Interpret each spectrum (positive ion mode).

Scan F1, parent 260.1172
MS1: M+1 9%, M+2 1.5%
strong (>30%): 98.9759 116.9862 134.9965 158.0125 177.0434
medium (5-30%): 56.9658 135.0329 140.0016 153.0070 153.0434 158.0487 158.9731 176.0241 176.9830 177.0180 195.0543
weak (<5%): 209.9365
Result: Probably not a sample metabolite as such: calcium adduct ion, CaC10H22NO4+. Retention 3.2 min.

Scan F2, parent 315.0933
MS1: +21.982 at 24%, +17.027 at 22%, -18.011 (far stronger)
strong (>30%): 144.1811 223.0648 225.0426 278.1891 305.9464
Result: Fragment formulas: 225.0426 C10H10ClN2O2+, 223.0648 C11H12ClN2O+. Ion formula probably C14H20ClN2O2S+. Much of the strong signal is not assigned to this ion. Retention 3.2 min.

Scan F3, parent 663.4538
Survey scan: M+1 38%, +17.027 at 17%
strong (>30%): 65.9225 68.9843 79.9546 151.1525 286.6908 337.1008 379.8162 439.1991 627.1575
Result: The ion is C42H64O4P+. A better scan would help confirm this. Much of the strong signal is not assigned to this ion. Retention 3.3 min.

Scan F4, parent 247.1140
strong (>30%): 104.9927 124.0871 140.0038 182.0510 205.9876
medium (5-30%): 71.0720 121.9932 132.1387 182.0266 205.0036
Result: Not annotated. The spectrum may be mixed. Retention 3.3 min.

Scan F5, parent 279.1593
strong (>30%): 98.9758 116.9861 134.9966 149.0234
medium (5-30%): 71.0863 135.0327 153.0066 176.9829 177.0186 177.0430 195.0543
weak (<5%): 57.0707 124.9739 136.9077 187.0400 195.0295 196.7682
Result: Ion formula probably C16H23O4+. The call may need more than this one scan. Much of the strong signal is not assigned to this ion. The spectrum may be mixed. Retention 3.3 min.

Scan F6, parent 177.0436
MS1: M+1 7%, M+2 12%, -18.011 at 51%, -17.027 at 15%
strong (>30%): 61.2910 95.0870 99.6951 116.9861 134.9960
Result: Probably not a sample metabolite as such: calcium adduct ion, CaC5H13O4+. A better scan would help confirm this. Retention 3.3 min.

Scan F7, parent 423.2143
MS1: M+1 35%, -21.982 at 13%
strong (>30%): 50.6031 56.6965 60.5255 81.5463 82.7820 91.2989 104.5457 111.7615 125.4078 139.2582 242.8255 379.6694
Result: The ion is C24H32NaO5+. This ion alone may not settle the call. Much of the strong signal is not assigned to this ion. Retention 3.3 min.

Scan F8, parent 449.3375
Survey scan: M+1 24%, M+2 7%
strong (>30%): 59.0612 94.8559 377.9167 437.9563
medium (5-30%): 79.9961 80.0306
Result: Ion formula probably C26H45N2O4+. A better scan would help confirm this. Much of the strong signal is not assigned to this ion. Retention 3.3 min.

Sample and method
Organism: Homo sapiens
Instrument: Thermo Scientific Q Exactive Orbitrap
Method: lipidomics positive mode
Material: cerebrospinal fluid
Time: 12 months after transplantation
Treatment: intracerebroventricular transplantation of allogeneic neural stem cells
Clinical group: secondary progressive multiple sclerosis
Run details: time group: FU12
Title: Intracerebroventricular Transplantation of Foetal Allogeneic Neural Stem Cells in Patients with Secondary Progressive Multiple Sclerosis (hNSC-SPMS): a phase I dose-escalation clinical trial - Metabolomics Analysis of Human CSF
